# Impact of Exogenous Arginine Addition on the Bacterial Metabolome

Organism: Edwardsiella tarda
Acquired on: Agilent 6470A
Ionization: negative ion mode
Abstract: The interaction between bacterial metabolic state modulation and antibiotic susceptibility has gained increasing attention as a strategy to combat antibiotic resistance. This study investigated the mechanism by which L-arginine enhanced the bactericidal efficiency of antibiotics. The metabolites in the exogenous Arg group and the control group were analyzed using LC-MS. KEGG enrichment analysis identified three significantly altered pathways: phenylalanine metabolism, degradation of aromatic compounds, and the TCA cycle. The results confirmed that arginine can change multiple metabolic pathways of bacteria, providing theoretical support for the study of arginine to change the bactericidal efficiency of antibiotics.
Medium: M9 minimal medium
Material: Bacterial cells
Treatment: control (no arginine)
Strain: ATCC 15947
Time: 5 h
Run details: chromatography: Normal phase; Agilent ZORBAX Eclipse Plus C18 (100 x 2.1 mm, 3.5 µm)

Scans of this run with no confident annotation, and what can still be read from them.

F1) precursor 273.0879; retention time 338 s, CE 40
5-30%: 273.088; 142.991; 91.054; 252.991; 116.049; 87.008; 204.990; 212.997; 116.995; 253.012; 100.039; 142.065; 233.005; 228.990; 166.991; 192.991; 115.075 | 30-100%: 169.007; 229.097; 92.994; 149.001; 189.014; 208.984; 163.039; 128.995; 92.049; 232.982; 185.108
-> Precursor loses CO2 to 229.097. The spectrum may be mixed.

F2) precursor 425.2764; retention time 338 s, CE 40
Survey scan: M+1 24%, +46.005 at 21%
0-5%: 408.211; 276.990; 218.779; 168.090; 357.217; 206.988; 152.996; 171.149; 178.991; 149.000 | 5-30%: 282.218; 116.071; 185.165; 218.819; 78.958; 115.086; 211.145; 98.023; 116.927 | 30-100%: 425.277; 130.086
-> Tentative composition C21H37N4O5-. Another ion of the same compound would help confirm this.
Assigned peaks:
  425.277 = precursor
  211.145 = C11H19N2O2-
  185.165 = C10H21N2O-
  171.149 = C9H19N2O-
  130.086 = C6H12NO2-
  116.071 = C5H10NO2-
  115.086 = C5H11N2O-
  98.023 = C4H4NO2-

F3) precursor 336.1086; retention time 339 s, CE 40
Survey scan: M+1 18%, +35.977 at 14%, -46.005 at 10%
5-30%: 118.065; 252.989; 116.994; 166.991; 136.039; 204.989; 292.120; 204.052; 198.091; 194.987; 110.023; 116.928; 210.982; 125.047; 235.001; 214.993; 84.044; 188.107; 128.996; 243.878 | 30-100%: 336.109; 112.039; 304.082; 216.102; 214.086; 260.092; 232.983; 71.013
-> Tentative composition C16H18NO7-.
Assigned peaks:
  336.109 = precursor
  304.082 = C15H14NO6- (CH4O lost)
  260.092 = C14H14NO4- (C2H4O3 lost)
  216.102 = C13H14NO2-
  214.086 = C13H12NO2-
  198.091 = C13H12NO-
  188.107 = C12H14NO-
  136.039 = C7H6NO2-
  118.065 = C8H8N-
  112.039 = C5H6NO2-
  110.023 = C5H4NO2-
  84.044 = C4H6NO-
  71.013 = C3H3O2-

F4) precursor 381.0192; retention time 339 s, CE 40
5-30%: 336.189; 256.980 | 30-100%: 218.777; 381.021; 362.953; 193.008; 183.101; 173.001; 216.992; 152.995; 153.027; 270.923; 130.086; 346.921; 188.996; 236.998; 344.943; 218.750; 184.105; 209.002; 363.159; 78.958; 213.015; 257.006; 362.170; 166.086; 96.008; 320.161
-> No confident match or formula. The spectrum may be mixed.

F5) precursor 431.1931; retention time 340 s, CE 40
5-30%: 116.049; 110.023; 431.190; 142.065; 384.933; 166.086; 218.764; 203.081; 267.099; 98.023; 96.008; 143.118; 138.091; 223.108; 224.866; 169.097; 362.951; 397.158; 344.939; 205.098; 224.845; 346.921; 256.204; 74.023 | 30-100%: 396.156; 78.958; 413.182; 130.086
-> Ion C21H27N4O6-, likely [M-H]- of C21H28N4O6; structure open. The spectrum may be mixed.
Assigned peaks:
  431.190 = precursor
  413.182 = C21H25N4O5- (H2O lost)
  396.156 = C21H22N3O5- (H2O + NH3 lost)
  267.099 = C15H13N3O2-•
  256.204 = C18H26N-
  223.108 = C11H15N2O3-
  205.098 = C11H13N2O2-
  203.081 = C11H11N2O2-
  169.097 = C8H13N2O2-
  166.086 = C9H12NO2-
  143.118 = C7H15N2O-
  142.065 = C10H8N-
  130.086 = C6H12NO2-
  116.049 = C8H6N-
  110.023 = C5H4NO2-
  98.023 = C4H4NO2-
  96.008 = C4H2NO2-
  74.023 = C2H4NO2-

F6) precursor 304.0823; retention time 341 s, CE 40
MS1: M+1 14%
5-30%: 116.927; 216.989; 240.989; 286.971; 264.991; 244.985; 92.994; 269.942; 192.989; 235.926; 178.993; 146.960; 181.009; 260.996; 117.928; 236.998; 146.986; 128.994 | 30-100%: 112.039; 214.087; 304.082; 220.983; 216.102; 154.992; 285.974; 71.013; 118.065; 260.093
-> Tentative composition C15H14NO6-. Much of the strong signal is not assigned to this ion.

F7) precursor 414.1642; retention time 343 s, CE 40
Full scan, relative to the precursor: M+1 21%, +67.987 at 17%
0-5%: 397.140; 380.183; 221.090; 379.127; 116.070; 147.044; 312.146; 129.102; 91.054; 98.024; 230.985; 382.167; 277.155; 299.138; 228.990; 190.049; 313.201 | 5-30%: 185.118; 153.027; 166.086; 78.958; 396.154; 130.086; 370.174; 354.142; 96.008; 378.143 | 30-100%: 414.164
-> Tentatively Asp-Phe-Ile, CCC(C)C(NC(=O)C(Cc1ccccc1)NC(=O)C(N)CC(=O)O)C(=O)O or a related isomer (C19H27N3O6, [M+Na-2H]-). Likely class: Polypeptides. Another ion of the same compound would help confirm this.
Assigned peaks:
  414.164 = precursor
  396.154 = C19H23N3NaO5- (H2O lost)
  370.174 = C18H25N3NaO4- (CO2 lost)
  354.142 = C17H21N3NaO4- (C2H4O2 lost)
  312.146 = C18H20N2O3-•
  299.138 = C17H19N2O3-
  221.090 = C9H14N2NaO3-
  190.049 = C10H8NO3-
  185.118 = C10H17O3-
  166.086 = C9H12NO2-
  153.027 = C4H6N2NaO3-
  147.044 = C9H7O2-
  130.086 = C6H12NO2-
  129.102 = C6H13N2O-
  116.070 = C5H10NO2-
  98.024 = C4H4NO2-
  96.008 = C4H2NO2-
  91.054 = C7H7-

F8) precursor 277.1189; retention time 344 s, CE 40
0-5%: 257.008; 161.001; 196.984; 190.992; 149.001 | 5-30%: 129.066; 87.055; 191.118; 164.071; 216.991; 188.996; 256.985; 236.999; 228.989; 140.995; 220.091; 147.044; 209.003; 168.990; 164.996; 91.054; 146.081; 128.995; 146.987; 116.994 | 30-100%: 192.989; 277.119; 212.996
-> Unknown. The spectrum may be mixed.

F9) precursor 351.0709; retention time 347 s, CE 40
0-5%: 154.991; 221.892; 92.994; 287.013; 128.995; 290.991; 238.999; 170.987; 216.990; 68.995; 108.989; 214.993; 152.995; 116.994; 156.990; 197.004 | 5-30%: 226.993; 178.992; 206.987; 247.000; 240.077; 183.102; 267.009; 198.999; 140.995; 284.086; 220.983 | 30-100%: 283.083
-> Ion C15H12N4NaO5-, likely [M-H+HCOONa]- of C14H12N4O3; structure open. Another ion of the same compound would help confirm this. The spectrum may be mixed.
Assigned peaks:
  283.083 = C14H11N4O3- (CHNaO2 lost)
  240.077 = C13H10N3O2-

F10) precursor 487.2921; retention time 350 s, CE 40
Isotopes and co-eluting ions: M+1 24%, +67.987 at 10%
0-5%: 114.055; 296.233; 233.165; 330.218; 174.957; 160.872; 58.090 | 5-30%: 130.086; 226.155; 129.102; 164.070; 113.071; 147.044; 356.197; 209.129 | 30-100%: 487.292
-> Ranked ion formulas (unconfirmed): C26H39N4O5- 0.27.

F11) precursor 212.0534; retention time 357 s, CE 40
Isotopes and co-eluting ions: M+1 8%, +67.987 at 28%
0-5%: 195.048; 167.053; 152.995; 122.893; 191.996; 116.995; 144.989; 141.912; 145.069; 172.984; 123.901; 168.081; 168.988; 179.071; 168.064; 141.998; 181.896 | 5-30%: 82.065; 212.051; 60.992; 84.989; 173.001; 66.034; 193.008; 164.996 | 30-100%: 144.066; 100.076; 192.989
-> Ion C7H11NNaO5-, likely [M-H+HCOONa]- of C6H11NO3; structure open. Another ion of the same compound would help confirm this.
Assigned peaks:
  212.051 = precursor
  144.066 = C6H10NO3- (CHNaO2 lost)
  100.076 = C5H10NO-
  84.989 = CH2NaO3-
  82.065 = C5H8N-
  66.034 = C4H4N-
  60.992 = CHO3-

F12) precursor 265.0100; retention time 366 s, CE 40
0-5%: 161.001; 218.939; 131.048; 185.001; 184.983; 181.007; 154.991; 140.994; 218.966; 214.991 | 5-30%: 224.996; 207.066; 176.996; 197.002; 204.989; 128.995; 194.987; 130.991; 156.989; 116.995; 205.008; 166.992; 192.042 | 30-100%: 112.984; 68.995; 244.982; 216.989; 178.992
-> Tentative composition C8H4F7O2-. Another ion of the same compound would help confirm this. The spectrum may be mixed.
Assigned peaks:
  216.989 = C7F7- (CH4O2 lost)
  205.008 = C6H3F6O- (C2HFO lost)
  204.989 = C6F7- (C2H4O2 lost)
  161.001 = C7HF4-
  156.989 = C2F7-
  116.995 = C5F3-
  112.984 = C2F3O2-
  68.995 = CF3-

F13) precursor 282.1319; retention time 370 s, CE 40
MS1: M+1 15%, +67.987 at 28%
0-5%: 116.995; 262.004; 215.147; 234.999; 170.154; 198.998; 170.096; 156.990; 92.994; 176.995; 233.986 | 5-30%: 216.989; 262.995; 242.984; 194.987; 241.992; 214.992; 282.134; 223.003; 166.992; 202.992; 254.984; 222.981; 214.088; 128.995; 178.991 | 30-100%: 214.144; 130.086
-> Ion C12H21NNaO5-, likely [M-H+HCOONa]- of C11H21NO3; structure open. Another ion of the same compound would help confirm this.
Assigned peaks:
  214.144 = C11H20NO3- (CHNaO2 lost)
  170.154 = C10H20NO-
  130.086 = C6H12NO2-

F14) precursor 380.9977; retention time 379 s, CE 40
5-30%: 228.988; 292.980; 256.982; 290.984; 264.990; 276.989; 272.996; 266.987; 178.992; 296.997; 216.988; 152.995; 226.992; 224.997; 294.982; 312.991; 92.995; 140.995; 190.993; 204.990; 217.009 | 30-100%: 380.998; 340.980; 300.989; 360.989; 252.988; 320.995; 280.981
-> Precursor loses HF to 360.989. The spectrum may be mixed.

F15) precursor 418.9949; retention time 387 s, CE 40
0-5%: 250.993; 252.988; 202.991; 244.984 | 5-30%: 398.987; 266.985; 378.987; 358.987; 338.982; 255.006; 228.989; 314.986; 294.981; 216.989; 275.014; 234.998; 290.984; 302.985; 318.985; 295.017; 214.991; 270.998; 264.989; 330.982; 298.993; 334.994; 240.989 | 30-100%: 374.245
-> Likely metal adduct ion. The spectrum may be mixed.

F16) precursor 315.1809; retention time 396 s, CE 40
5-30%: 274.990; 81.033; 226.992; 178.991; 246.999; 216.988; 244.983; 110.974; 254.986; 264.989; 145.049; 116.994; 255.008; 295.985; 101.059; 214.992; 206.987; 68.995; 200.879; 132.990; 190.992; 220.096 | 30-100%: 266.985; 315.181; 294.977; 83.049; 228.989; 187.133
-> Tentative composition C16H27O6-. The spectrum may be mixed.

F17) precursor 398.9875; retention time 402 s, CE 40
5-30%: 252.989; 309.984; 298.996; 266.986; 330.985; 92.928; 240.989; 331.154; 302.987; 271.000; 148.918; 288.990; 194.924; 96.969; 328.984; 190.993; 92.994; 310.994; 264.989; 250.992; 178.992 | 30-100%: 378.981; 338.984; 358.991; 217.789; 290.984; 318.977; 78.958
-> Precursor loses HF to 378.981. The spectrum may be mixed.

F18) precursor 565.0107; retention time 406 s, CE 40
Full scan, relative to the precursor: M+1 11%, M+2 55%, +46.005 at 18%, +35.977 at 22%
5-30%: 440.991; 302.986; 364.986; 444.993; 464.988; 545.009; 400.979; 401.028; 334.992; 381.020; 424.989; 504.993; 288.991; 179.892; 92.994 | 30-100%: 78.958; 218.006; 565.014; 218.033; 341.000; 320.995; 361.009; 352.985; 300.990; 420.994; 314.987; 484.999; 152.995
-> Ranked ion formulas (unconfirmed): C14H19N2O18P2- 0.14.

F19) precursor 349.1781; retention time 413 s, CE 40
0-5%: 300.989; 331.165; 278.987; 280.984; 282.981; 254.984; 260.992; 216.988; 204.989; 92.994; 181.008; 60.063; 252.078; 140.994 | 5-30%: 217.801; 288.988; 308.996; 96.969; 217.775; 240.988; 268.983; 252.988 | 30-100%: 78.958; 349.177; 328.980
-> Tentative composition C16H30O6P-. The spectrum may be mixed.
Assigned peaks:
  349.177 = precursor
  331.165 = C16H28O5P- (H2O lost)
  96.969 = H2O4P-
  78.958 = O3P-
